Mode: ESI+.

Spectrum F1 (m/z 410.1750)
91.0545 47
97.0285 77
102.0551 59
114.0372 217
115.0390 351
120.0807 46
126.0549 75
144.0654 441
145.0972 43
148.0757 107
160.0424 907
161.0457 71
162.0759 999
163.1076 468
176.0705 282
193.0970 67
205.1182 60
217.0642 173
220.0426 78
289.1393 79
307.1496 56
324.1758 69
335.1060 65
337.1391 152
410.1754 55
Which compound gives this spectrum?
Probably not a sample metabolite as such: magnesium adduct ion, MgC17H31O8Na+. Observed at 1.3 min.

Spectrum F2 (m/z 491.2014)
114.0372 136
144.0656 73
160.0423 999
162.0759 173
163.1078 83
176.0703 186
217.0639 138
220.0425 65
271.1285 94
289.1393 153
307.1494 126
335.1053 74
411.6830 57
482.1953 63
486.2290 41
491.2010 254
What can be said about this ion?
Low-mass fragments fit 163.1078 C6H15N2O3+, 162.0759 C6H12NO4+, 144.0656 C6H10NO3+. Observed at 1.1 min.

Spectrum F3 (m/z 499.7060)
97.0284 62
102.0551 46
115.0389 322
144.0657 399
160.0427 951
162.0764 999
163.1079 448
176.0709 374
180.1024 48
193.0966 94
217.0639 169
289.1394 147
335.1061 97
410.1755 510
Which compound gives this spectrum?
Low-mass fragments fit 163.1079 C6H15N2O3+, 162.0764 C6H12NO4+, 144.0657 C6H10NO3+, 115.0389 C5H7O3+, 97.0284 C5H5O2+. Observed at 1.4 min.

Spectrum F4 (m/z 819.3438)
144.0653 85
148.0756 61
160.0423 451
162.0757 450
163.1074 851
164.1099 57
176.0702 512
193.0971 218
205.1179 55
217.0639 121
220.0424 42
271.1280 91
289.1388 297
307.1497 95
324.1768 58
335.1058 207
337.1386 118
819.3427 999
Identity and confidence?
Low-mass fragments fit 163.1074 C6H15N2O3+, 144.0653 C6H10NO3+. Observed at 1.1 min.

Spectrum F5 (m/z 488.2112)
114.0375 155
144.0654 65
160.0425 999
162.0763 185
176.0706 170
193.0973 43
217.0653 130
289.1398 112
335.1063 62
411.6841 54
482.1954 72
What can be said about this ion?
Low-mass fragments fit 162.0763 C6H12NO4+, 144.0654 C6H10NO3+. Observed at 1.7 min.

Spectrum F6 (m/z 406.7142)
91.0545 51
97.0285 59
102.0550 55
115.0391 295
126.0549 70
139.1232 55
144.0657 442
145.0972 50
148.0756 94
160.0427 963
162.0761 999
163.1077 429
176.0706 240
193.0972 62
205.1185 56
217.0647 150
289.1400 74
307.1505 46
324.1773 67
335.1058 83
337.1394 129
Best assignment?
Low-mass fragments fit 163.1077 C6H15N2O3+, 162.0761 C6H12NO4+, 145.0972 C6H13N2O2+, 144.0657 C6H10NO3+, 139.1232 C8H15N2+, 126.0549 C6H8NO2+, 115.0391 C5H7O3+, 102.0550 C4H8NO2+, 97.0285 C5H5O2+, 91.0545 C7H7+. Observed at 1.5 min.

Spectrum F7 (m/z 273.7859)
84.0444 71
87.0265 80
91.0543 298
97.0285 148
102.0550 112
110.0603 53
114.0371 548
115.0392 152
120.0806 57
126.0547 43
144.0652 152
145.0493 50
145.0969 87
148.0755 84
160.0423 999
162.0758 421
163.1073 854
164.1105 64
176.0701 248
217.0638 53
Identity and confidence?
Not annotated. Observed at 1.0 min.

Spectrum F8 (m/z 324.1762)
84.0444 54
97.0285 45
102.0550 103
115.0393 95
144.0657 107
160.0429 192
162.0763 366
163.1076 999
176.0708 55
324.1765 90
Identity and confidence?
Likely formula C12H25N3O7 ([M+H]+, ion C12H26N3O7+). Likely class: Organooxygen compounds. Observed at 1.3 min.
Candidates for C12H25N3O7 [M+H]+, with the chance of each: 0.27 4-O-(6-Amino-6-deoxy-glucopyranosyl)-2-deoxy-streptamine, NCC1OC(OC2C(N)CC(N)C(O)C2O)C(O)C(O)C1O; 0.21 Paromamine, NC1CC(N)C(OC2OC(CO)C(O)C(O)C2N)C(O)C1O; 0.10 Tobramycin, fragment AB or degraded, NC1CC(N)C(OC2OC(CO)C(O)C(N)C2O)C(O)C1O; 0.42 other
Assigned peaks: m/z 84.0444 C4H6NO+; m/z 97.0285 C5H5O2+; m/z 102.0550 C4H8NO2+; m/z 115.0393 C5H7O3+; m/z 144.0657 C6H10NO3+; m/z 162.0763 C6H12NO4+; m/z 163.1076 C6H15N2O3+; m/z 176.0708 C10H10NO2+; m/z 324.1765 C12H26N3O7+ (precursor)

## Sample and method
Species: Mus musculus
Mass spectrometer: impact II
Preparation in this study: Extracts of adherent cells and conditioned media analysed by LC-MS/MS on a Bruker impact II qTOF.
Run details: strain: LA-4; material: conditioned medium; time: 24 h post exposure
Project: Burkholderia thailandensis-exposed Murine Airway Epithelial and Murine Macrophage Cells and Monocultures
